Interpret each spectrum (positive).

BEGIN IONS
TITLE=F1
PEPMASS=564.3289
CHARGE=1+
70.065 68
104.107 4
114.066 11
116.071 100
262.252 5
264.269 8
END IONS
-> Low-mass fragments fit 116.071 C5H10NO2+, 114.066 C4H8N3O+, 70.065 C4H8N+. Often a marker: 70.065 (proline immonium); isomers are possible. RT = 4.2 min

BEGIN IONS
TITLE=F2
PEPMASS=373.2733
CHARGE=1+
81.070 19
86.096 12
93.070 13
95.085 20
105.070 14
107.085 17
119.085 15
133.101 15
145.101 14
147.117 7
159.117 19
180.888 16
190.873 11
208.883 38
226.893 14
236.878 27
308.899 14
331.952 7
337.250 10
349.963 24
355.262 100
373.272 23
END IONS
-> Losses from the precursor: H2O to 355.262. Low-mass fragments fit 159.117 C12H15+, 147.117 C11H15+, 145.101 C11H13+, 133.101 C10H13+, 119.085 C9H11+, 107.085 C8H11+, 105.070 C8H9+, 95.085 C7H11+, 93.070 C7H9+, 86.096 C5H12N+, 81.070 C6H9+. RT = 6.5 min

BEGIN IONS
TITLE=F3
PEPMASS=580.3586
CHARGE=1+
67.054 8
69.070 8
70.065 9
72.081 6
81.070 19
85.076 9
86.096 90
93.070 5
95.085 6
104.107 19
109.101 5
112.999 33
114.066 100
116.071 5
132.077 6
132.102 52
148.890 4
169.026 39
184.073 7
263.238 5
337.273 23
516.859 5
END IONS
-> Low-mass fragments fit 132.102 C6H14NO2+, 114.066 C4H8N3O+, 104.107 C5H14NO+, 95.085 C7H11+, 86.096 C5H12N+, 85.076 C4H9N2+, 81.070 C6H9+, 72.081 C4H10N+, 70.065 C4H8N+, 69.070 C5H9+, 67.054 C5H7+. Often a marker: 104.107 (choline); isomers are possible. Tentative formulas, best first: C30H50N3O8+ (score 0.34, explains 88%). RT = 4.7 min

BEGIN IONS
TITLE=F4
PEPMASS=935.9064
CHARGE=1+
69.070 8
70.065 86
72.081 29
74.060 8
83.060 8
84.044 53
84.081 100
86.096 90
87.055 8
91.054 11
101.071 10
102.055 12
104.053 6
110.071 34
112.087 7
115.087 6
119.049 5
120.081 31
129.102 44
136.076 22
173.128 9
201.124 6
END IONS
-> Low-mass fragments fit 173.128 C8H17N2O2+, 136.076 C8H10NO+, 129.102 C6H13N2O+, 120.081 C8H10N+, 115.087 C5H11N2O+, 112.087 C5H10N3+, 110.071 C5H8N3+, 102.055 C4H8NO2+, 101.071 C4H9N2O+, 91.054 C7H7+, 87.055 C3H7N2O+, 86.096 C5H12N+, 84.081 C5H10N+, 84.044 C4H6NO+, 83.060 C4H7N2+, 74.060 C3H8NO+, 72.081 C4H10N+, 70.065 C4H8N+, 69.070 C5H9+. Often a marker: 136.076 (tyrosine immonium), 120.081 (phenylalanine immonium), 110.071 (histidine immonium); isomers are possible. RT = 5.9 min

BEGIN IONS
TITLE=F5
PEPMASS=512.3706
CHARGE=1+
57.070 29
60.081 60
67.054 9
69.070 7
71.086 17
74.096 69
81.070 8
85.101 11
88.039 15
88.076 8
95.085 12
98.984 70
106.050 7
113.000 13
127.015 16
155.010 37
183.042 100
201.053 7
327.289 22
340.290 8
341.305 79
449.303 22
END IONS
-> Ion formula probably C25H55NO7P+. Estimated probability 0.66. RT = 5.5 min.
Peak assignments: 57.070 = C4H9+; 67.054 = C5H7+; 69.070 = C5H9+; 71.086 = C5H11+; 81.070 = C6H9+; 85.101 = C6H13+; 95.085 = C7H11+; 98.984 = H4O4P+; 113.000 = CH6O4P+; 127.015 = C2H8O4P+; 155.010 = C3H8O5P+; 183.042 = C5H12O5P+; 201.053 = C5H14O6P+; 327.289 = C20H39O3+ (C5H16NO4P lost); 341.305 = C21H41O3+ (C4H14NO4P lost); 449.303 = C23H46O6P+ (C2H9NO lost)

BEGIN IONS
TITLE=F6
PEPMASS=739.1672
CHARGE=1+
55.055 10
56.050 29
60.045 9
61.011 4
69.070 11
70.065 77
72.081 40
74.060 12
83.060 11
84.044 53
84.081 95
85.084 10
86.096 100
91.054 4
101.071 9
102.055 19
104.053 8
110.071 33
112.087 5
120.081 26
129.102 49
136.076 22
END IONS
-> Low-mass fragments fit 136.076 C8H10NO+, 129.102 C6H13N2O+, 120.081 C8H10N+, 110.071 C5H8N3+, 102.055 C4H8NO2+, 101.071 C4H9N2O+, 86.096 C5H12N+, 84.081 C5H10N+, 84.044 C4H6NO+, 83.060 C4H7N2+, 74.060 C3H8NO+, 72.081 C4H10N+, 70.065 C4H8N+, 69.070 C5H9+, 60.045 C2H6NO+, 56.050 C3H6N+, 55.055 C4H7+. Often a marker: 136.076 (tyrosine immonium), 120.081 (phenylalanine immonium), 110.071 (histidine immonium); isomers are possible. RT = 6.0 min

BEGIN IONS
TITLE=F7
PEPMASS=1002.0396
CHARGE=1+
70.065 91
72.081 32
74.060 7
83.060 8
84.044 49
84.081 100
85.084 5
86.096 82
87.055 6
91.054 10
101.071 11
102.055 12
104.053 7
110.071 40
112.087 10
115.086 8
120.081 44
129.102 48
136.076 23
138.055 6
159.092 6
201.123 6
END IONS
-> Low-mass fragments fit 159.092 C10H11N2+, 138.055 C7H8NO2+, 136.076 C8H10NO+, 129.102 C6H13N2O+, 120.081 C8H10N+, 115.086 C5H11N2O+, 112.087 C5H10N3+, 110.071 C5H8N3+, 102.055 C4H8NO2+, 101.071 C4H9N2O+, 91.054 C7H7+, 87.055 C3H7N2O+, 86.096 C5H12N+, 84.081 C5H10N+, 84.044 C4H6NO+, 83.060 C4H7N2+, 74.060 C3H8NO+, 72.081 C4H10N+, 70.065 C4H8N+. Often a marker: 136.076 (tyrosine immonium), 120.081 (phenylalanine immonium), 110.071 (histidine immonium); isomers are possible. RT = 5.9 min

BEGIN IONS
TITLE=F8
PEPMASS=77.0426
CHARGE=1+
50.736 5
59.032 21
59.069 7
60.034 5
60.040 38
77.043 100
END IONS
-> Ion formula C2H6NO2+; adduct and structure open. The selected precursor is its M+1 isotope peak. RT = 4.5 min

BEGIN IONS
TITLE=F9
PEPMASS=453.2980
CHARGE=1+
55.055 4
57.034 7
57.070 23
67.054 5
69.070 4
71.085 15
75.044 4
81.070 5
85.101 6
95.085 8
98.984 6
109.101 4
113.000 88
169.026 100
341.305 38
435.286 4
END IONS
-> Tentatively CCCCCCCCCCCCCCCCCC(=O)OCC(O)COP(=O)(O)OC or a related isomer (C22H45O7P, [M+H]+). Class: Glycerophospholipids. Estimated probability 0.53. RT = 5.7 min.
Peak assignments: 55.055 = C4H7+; 57.034 = C3H5O+; 57.070 = C4H9+; 67.054 = C5H7+; 69.070 = C5H9+; 71.085 = C5H11+; 75.044 = C3H7O2+; 81.070 = C6H9+; 85.101 = C6H13+; 95.085 = C7H11+; 98.984 = H4O4P+; 113.000 = CH6O4P+; 169.026 = C4H10O5P+; 341.305 = C21H41O3+ (CH5O4P lost); 435.286 = C22H44O6P+ (H2O lost)
Chance of each structure for C22H45O7P [M+H]+: 0.38 CCCCCCCCCCCCCCCCCC(=O)OCC(O)COP(=O)(O)OC; 0.03 CCCCCCCCCCCCCCCCCC(=O)OC(CO)COP(=O)(O)OC (in silico); 0.59 other

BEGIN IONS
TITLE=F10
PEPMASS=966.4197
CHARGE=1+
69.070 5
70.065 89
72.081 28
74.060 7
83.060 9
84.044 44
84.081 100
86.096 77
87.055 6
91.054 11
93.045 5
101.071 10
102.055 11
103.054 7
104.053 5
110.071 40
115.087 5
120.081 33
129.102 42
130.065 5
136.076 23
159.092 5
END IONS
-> Low-mass fragments fit 159.092 C10H11N2+, 136.076 C8H10NO+, 130.065 C9H8N+, 129.102 C6H13N2O+, 120.081 C8H10N+, 115.087 C5H11N2O+, 110.071 C5H8N3+, 103.054 C8H7+, 102.055 C4H8NO2+, 101.071 C4H9N2O+, 93.045 C5H5N2+, 91.054 C7H7+, 87.055 C3H7N2O+, 86.096 C5H12N+, 84.081 C5H10N+, 84.044 C4H6NO+, 83.060 C4H7N2+, 74.060 C3H8NO+, 72.081 C4H10N+, 70.065 C4H8N+, 69.070 C5H9+. Often a marker: 136.076 (tyrosine immonium), 120.081 (phenylalanine immonium), 110.071 (histidine immonium); isomers are possible. RT = 6.0 min

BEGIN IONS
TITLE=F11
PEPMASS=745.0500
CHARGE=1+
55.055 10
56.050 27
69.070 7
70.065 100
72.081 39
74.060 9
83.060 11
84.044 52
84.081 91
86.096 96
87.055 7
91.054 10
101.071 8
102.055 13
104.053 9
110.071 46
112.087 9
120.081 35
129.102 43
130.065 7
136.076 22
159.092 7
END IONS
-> Low-mass fragments fit 159.092 C10H11N2+, 136.076 C8H10NO+, 130.065 C9H8N+, 129.102 C6H13N2O+, 120.081 C8H10N+, 112.087 C5H10N3+, 110.071 C5H8N3+, 102.055 C4H8NO2+, 101.071 C4H9N2O+, 91.054 C7H7+, 87.055 C3H7N2O+, 86.096 C5H12N+, 84.081 C5H10N+, 84.044 C4H6NO+, 83.060 C4H7N2+, 74.060 C3H8NO+, 72.081 C4H10N+, 70.065 C4H8N+, 69.070 C5H9+, 56.050 C3H6N+, 55.055 C4H7+. Often a marker: 136.076 (tyrosine immonium), 120.081 (phenylalanine immonium), 110.071 (histidine immonium); isomers are possible. RT = 6.1 min

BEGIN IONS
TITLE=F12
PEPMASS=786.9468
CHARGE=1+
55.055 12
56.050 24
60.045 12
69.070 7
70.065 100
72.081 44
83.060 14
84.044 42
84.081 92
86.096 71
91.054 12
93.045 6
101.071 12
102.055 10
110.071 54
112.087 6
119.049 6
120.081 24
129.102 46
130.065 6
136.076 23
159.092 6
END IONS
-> Low-mass fragments fit 159.092 C10H11N2+, 136.076 C8H10NO+, 130.065 C9H8N+, 129.102 C6H13N2O+, 120.081 C8H10N+, 112.087 C5H10N3+, 110.071 C5H8N3+, 102.055 C4H8NO2+, 101.071 C4H9N2O+, 93.045 C5H5N2+, 91.054 C7H7+, 86.096 C5H12N+, 84.081 C5H10N+, 84.044 C4H6NO+, 83.060 C4H7N2+, 72.081 C4H10N+, 70.065 C4H8N+, 69.070 C5H9+, 60.045 C2H6NO+, 56.050 C3H6N+, 55.055 C4H7+. Often a marker: 136.076 (tyrosine immonium), 120.081 (phenylalanine immonium), 110.071 (histidine immonium); isomers are possible. RT = 6.2 min

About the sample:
Organism: Mus musculus
Mass spectrometer: Q Exactive
Study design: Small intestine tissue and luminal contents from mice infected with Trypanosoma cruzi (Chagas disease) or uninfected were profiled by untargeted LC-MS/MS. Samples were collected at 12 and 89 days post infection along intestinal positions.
Distance from anus: 35 cm
Treatment: Trypanosoma cruzi infection
Material: small intestine tissue
Health: Chagas disease
Time: 12 days post infection
Method: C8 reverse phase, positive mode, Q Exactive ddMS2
Setting: jejunum
Study: Mice GIMap Small-Intestine Positive
